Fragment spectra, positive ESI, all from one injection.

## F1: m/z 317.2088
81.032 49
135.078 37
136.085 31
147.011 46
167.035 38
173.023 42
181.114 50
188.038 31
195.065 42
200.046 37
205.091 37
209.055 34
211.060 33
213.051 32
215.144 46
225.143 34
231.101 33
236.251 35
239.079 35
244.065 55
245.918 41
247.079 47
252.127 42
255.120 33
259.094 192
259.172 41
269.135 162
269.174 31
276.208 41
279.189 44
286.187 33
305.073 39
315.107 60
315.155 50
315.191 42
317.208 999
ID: Ion formula C18H30NaO3+; adduct and structure open. Another ion of the same compound would help confirm this. Elutes at 7.5 min.

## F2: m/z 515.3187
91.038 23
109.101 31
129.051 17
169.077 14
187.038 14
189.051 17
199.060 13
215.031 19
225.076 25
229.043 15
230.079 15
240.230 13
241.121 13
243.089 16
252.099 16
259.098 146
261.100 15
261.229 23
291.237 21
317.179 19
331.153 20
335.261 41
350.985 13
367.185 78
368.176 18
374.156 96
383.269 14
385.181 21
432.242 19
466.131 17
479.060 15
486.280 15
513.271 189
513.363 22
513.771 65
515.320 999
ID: By mass alone: 109.101 C8H13+, 91.038 C3H7O3+. No formula scored well. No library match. Elutes at 7.6 min.

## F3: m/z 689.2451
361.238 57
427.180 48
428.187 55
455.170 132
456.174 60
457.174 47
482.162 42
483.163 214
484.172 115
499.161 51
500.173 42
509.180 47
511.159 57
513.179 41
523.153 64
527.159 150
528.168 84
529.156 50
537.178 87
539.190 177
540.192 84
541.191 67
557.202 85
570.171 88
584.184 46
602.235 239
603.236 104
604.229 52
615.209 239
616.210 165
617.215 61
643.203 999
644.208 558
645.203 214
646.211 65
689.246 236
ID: Mass differences fit C2H6O to 643.203. Tentative formulas, best first: C38H38N2NaO9+ (100% of fragment height). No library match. Elutes at 7.6 min.

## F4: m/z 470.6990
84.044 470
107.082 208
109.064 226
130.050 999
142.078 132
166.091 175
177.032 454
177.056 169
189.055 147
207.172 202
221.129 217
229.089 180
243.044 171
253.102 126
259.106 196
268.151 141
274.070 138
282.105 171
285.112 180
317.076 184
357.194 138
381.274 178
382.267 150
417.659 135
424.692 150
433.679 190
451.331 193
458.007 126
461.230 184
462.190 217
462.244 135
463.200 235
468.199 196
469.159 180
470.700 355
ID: Mass differences fit CH2O2 to 424.692. By mass alone: 130.050 C5H8NO3+, 84.044 C4H6NO+. Commonly read as 84.044 (glutamate or glutamine fragment), though other structures fit. No formula scored well. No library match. Elutes at 7.6 min.

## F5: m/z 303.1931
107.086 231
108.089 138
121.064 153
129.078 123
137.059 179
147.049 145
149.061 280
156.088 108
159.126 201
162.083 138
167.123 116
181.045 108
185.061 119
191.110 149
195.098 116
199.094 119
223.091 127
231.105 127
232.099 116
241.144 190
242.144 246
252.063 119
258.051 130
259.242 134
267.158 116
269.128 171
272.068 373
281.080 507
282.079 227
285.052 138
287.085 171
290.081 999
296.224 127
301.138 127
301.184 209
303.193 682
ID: Tentative composition C17H28NaO3+. A better scan would help confirm this. Some main peaks are unassigned, so the spectrum may be mixed. Elutes at 7.8 min.

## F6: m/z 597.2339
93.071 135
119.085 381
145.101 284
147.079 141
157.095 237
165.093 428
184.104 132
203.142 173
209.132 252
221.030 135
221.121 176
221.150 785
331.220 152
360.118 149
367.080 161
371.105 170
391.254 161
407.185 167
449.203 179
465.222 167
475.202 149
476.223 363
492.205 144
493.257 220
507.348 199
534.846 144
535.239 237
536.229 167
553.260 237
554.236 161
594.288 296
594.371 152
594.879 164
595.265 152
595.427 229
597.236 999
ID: By mass alone: 145.101 C11H13+, 119.085 C9H11+. No formula scored well. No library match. Elutes at 7.8 min.

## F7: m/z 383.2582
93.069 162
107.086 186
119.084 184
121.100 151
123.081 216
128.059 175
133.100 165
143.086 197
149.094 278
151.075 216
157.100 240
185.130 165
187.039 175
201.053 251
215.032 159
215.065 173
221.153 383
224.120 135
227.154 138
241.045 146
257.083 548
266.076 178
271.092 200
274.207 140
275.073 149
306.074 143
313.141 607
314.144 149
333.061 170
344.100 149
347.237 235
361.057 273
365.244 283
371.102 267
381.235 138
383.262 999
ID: Mass differences fit 2 H2O to 347.237. By mass alone: 157.100 C12H13+, 121.100 C9H13+, 119.084 C9H11+, 93.069 C7H9+. No formula scored well. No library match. Elutes at 7.8 min.

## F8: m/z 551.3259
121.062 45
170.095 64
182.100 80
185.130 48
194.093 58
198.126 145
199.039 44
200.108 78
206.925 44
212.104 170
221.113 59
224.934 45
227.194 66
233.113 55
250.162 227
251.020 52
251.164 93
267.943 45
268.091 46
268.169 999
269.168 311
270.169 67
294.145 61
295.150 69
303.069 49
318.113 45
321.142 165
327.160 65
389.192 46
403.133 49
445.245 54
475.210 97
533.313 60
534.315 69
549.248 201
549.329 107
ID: Tentative formulas, best first: C28H47N4O5S+ (78% of fragment height). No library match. Elutes at 7.8 min.

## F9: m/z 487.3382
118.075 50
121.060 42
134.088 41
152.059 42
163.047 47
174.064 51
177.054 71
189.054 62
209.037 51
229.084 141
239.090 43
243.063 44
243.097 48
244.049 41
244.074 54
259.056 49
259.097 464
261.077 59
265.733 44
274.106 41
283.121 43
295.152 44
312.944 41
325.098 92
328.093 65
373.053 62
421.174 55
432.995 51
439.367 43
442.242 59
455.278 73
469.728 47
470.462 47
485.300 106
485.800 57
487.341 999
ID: Tentative composition C30H47O5+. A better scan would help confirm this. Elutes at 7.9 min.

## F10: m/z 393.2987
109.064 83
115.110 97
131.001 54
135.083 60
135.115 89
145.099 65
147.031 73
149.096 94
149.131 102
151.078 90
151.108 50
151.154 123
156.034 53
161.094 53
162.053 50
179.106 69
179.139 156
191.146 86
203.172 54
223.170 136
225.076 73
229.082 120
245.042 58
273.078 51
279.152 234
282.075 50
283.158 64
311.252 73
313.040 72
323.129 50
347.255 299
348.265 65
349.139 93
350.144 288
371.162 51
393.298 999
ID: Tentative composition C24H41O4+. Elutes at 7.9 min.

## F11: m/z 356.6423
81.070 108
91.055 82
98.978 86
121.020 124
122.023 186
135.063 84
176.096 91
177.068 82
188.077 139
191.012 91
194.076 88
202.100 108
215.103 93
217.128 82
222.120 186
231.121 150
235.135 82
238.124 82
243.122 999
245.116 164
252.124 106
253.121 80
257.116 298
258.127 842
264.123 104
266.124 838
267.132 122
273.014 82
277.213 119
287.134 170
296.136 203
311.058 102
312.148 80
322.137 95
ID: By mass alone: 91.055 C7H7+, 81.070 C6H9+. No formula scored well. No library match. Elutes at 7.9 min.

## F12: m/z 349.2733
81.069 21 C6H9+
83.086 7 C6H11+
95.082 18
105.068 11
107.086 21
109.064 15 C7H9O+
109.105 13
121.102 10 C9H13+
123.080 153 C8H11O+
124.084 11
131.088 8
133.099 11
135.080 27 C9H11O+
135.115 30 C10H15+
137.094 12
147.116 15 C11H15+
149.130 13
151.112 11 C10H15O+
151.147 6
161.130 10
163.148 9 C12H19+
177.127 6 C12H17O+
179.143 156 C12H19O+
180.145 21
192.154 6
243.214 7
261.222 25 C18H29O+ (C4H8O2 lost)
275.200 10 C18H27O2+ (C4H10O lost)
289.252 12 C20H33O+ (C2H4O2 lost)
293.211 149 C18H29O3+ (C4H8 lost)
294.216 26
307.227 8 C19H31O3+ (C3H6 lost)
331.267 25
332.264 12
347.265 8
349.274 999 C22H37O3+ precursor
ID: Ion C22H37O3+, likely [M+H]+ of C22H36O3; structure open. Elutes at 8.2 min.
Possible structures for C22H36O3 [M+H]+ (probability): CCCC=Cc1oc(CCCCCCCCCCC(=O)O)c(C)c1C 30% | other 70%

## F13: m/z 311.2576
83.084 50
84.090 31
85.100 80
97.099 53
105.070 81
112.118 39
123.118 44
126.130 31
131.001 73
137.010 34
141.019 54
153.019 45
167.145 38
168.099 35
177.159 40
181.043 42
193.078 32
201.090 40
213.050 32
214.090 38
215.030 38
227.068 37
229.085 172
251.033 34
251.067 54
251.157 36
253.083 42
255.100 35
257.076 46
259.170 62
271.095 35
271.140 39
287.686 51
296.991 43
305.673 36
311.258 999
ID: Tentative composition C19H35O3+. Elutes at 8.2 min.

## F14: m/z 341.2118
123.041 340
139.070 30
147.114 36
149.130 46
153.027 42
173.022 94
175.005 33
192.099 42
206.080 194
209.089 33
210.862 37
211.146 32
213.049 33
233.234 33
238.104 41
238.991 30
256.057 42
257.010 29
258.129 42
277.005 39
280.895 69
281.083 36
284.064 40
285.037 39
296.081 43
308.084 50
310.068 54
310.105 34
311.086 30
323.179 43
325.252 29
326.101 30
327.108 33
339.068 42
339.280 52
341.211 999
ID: Tentative composition C22H29O3+. A better scan would help confirm this. Elutes at 8.2 min.

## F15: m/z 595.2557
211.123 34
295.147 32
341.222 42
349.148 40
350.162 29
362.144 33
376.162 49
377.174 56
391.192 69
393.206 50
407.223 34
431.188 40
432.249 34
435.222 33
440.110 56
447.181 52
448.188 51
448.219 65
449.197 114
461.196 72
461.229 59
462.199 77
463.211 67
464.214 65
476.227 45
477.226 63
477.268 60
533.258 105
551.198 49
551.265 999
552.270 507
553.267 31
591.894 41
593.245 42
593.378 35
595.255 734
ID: Mass differences fit CO2 to 551.265, C6H10O4 to 449.197. No formula scored well. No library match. Elutes at 8.2 min.

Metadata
Species: Citrus sinensis
MS platform: maXis 4G
Study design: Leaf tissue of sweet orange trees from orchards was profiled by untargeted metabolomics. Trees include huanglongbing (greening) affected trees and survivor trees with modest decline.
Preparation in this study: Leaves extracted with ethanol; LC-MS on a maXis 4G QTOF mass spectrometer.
Method: maXis 4G LC-MS
Material: leaf
Extract: ethanol
Study: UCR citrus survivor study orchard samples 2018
